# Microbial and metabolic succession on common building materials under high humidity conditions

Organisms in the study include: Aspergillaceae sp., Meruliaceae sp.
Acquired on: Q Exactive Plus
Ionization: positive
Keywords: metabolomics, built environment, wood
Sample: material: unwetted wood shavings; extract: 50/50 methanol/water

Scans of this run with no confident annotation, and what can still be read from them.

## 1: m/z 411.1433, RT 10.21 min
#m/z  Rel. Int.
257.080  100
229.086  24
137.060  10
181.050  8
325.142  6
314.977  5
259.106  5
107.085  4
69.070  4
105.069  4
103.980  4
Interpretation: Main product ions: 325.142 C20H21O4+, 257.080 C15H13O4+, 229.086 C14H13O3+, 181.050 C9H9O4+, 137.060 C8H9O2+, 107.085 C8H11+. Best ion formula, uncertain: C23H23O7+. Estimated probability 0.57.
Candidates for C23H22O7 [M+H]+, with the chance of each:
  Sumatrol, C=C(C)C1Cc2c(cc(O)c3c2OC2COc4cc(OC)c(OC)cc4C2C3=O)O1 0.37
  Amorphigenin, C=C(CO)C1Cc2c(ccc3c2OC2COc4cc(OC)c(OC)cc4C2C3=O)O1 0.08
  C=C(C)C(=O)Cc1c(O)ccc2c1OC1COc3cc(OC)c(OC)cc3C1C2=O 0.04
  none of these 0.51

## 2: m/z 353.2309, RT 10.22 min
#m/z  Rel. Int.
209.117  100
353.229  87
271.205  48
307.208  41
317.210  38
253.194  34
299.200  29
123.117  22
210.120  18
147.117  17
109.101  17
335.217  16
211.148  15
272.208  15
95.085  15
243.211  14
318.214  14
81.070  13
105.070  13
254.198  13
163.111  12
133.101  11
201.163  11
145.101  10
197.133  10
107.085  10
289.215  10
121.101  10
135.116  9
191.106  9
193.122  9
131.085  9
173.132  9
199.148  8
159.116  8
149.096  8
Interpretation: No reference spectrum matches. Formula: undetermined. Neutral losses: 2 H2O to 317.210, 3 H2O to 299.200. Fragments with one fitting formula: 147.117 C11H15+, 123.117 C9H15+, 109.101 C8H13+.

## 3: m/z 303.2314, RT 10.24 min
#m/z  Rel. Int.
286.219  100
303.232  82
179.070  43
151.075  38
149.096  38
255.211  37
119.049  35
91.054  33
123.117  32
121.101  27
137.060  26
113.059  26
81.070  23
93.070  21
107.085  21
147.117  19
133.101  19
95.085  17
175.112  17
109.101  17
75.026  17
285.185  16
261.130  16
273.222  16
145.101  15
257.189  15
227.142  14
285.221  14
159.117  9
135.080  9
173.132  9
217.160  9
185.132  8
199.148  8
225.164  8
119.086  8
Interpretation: Main product ions: 255.211 C19H27+, 151.075 C9H11O2+, 149.096 C10H13O+, 123.117 C9H15+, 119.049 C8H7O+, 91.054 C7H7+. Composition C20H31O2+; not identified further. Estimated probability 0.98.

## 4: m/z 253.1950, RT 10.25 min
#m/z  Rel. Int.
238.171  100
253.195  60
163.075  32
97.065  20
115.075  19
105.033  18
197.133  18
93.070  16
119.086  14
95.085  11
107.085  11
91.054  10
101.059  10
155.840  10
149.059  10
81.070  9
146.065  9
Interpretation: Best ion formula, uncertain: C19H25+. Estimated probability 0.79.

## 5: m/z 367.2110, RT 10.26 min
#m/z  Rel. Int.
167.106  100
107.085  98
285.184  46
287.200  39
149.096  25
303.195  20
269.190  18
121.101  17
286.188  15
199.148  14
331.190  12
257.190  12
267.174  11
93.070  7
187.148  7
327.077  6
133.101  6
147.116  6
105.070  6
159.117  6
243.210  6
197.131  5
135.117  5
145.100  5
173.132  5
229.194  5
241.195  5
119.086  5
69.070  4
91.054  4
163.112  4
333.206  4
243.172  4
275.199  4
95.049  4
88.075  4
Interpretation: Likely formula C20H30O6 ([M+H]+, ion C20H31O6+). Estimated probability 0.80.

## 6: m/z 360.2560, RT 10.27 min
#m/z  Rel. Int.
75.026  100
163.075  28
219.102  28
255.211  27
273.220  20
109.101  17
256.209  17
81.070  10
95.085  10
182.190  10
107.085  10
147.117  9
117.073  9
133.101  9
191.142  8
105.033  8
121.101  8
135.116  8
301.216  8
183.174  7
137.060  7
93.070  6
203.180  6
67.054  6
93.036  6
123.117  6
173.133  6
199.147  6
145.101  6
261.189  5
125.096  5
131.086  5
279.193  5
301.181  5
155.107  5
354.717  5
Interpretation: Best ion formula, uncertain: C19H38NO3S+. Estimated probability 0.58.

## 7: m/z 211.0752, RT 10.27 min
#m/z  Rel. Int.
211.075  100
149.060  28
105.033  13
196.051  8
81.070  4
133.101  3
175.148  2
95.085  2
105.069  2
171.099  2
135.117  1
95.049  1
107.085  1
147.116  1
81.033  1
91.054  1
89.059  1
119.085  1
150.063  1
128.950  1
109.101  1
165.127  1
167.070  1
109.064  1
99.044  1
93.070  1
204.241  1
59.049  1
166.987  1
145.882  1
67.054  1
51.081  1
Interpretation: Composition C14H11O2+; not identified further.

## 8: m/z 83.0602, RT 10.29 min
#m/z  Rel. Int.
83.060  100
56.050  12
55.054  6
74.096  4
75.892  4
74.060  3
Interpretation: Likely formula C4H6N2 ([M+H]+, ion C4H7N2+).

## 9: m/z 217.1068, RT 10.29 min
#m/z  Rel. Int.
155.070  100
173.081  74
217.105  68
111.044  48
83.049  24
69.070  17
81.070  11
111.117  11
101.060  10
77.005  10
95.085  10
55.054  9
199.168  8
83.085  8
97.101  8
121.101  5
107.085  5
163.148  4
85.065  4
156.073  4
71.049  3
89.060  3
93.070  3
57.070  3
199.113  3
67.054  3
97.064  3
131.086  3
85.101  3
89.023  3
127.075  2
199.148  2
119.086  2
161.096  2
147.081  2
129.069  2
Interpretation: [M+H]+ of C10H16O5; a weak lead is Lactone G (AA-DEG), O=C1CCCCC(=O)OCCOCCO1 or something close to it. Estimated probability 0.64.
Candidates, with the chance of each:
  Lactone G (AA-DEG), O=C1CCCCC(=O)OCCOCCO1 as [M+H]+ 0.45
  bis(2-hydroxyethyl) hexanedioate, O=C(CCCCC(=O)OCCO)OCCO as [M+H-H2O]+ 0.07
  6-[2-(2-hydroxyethoxy)ethoxy]-6-oxohexanoic acid, O=C(O)CCCCC(=O)OCCOCCO as [M+H-H2O]+ 0.06
  none of these 0.42

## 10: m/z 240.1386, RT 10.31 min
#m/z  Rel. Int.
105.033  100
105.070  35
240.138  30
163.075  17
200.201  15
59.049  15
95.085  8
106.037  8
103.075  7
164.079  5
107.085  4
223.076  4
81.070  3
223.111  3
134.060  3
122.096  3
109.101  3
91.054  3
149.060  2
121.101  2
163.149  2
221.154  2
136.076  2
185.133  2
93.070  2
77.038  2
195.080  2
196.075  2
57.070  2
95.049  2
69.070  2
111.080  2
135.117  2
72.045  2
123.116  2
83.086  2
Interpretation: Assigned ions: 105.070 C8H9+, 105.033 C7H5O+, 95.085 C7H11+, 59.049 C3H7O+. Best ion formula, uncertain: C16H18NO+. Estimated probability 0.66.

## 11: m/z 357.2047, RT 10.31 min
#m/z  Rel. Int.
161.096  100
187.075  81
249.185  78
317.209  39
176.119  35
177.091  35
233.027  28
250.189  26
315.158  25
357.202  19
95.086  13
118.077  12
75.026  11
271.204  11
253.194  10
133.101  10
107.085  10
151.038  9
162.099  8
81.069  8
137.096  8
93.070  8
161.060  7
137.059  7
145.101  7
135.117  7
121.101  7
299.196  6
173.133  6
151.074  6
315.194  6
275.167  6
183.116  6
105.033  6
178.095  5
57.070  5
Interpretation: Likely formula C20H30O4 ([M+Na]+, ion C20H30NaO4+). Estimated probability 0.74.

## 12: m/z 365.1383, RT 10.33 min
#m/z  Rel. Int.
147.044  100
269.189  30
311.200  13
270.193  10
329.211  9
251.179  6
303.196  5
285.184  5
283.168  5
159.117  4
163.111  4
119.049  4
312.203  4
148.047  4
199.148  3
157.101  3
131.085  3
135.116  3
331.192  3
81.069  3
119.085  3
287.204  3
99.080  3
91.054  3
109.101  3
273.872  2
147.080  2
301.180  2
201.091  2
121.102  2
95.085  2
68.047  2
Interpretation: Assigned ions: 163.111 C11H15O+, 159.117 C12H15+, 147.044 C9H7O2+. Likely formula C22H20O5 ([M+H]+, ion C22H21O5+). Estimated probability 0.80.

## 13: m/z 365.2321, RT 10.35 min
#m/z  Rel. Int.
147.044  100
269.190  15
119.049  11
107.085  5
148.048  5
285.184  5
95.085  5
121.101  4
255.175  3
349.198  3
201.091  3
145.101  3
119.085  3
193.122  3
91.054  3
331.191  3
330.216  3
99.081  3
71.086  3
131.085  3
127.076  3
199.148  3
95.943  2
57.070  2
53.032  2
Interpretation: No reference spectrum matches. Candidate ion formulas, none certain: C21H33O5+ (85% of fragment height). Fragments with one fitting formula: 107.085 C8H11+.

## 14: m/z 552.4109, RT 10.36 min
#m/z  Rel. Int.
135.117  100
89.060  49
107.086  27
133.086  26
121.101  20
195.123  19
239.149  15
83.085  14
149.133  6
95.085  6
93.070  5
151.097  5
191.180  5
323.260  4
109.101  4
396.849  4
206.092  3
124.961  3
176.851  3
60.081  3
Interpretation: Fragment formulas: 135.117 C10H15+, 133.086 C6H13O3+, 107.086 C8H11+, 89.060 C4H9O2+. Best ion formula, uncertain: C28H58NO9+. Estimated probability 0.64.

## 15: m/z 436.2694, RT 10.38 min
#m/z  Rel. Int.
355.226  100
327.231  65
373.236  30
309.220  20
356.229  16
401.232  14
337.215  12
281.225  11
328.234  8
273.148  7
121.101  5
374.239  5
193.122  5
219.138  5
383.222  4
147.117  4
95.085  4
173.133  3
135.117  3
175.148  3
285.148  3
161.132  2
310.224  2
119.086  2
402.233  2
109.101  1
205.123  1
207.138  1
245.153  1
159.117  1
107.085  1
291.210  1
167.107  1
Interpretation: [M+NH4]+ of C24H34O6; a weak lead is CC(C)C1=CC23CCC4C(C)(C(=O)O)CCCC4(C)C2CC1C(C(=O)O)C3C(=O)O or something close to it. Estimated probability 0.50.
Candidates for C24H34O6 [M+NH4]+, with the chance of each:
  CC(C)C1=CC23CCC4C(C)(C(=O)O)CCCC4(C)C2CC1C(C(=O)O)C3C(=O)O 0.36
  CC(C)C1=CC23CCC4C(C)(C(=O)O)CCCC4(C)C2CC1C(OC=O)C3C(=O)O 0.06
  CC(C)C12C=C3C(CC4C(C)(C(=O)O)CCCC4(C)C3CC1)C(C(=O)O)C2C(=O)O 0.04
  none of these 0.54

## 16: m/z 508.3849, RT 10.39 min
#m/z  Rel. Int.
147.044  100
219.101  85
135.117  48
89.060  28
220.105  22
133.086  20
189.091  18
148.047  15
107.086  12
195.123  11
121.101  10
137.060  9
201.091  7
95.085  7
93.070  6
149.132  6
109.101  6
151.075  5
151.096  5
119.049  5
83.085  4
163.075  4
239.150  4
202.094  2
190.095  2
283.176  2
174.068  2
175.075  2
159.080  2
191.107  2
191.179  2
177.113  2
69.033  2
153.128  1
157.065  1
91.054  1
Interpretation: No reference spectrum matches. Formula: undetermined. Fragments with one fitting formula: 135.117 C10H15+, 133.086 C6H13O3+, 89.060 C4H9O2+.
